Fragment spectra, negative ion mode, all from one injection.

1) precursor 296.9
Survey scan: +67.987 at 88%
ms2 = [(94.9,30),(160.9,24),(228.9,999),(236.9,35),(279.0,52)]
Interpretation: Reads as inorganic or metal-containing ion. Confidence 0.65. RT 676 s. Energy setting: 35.

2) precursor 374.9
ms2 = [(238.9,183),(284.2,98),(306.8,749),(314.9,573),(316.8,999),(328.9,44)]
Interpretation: Reads as inorganic or metal-containing ion. Confidence 0.65. RT 676 s. Energy setting: 35.

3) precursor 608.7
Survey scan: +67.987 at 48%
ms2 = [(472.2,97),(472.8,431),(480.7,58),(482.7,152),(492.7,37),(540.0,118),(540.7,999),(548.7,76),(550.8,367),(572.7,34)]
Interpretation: Reads as inorganic or metal-containing ion. Confidence 0.65. RT 678 s. Energy setting: 35.

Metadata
Listed for the study as a whole: food metagenome, blank sample
MS platform: LTQ-FT (Thermo Fisher Scientific)
This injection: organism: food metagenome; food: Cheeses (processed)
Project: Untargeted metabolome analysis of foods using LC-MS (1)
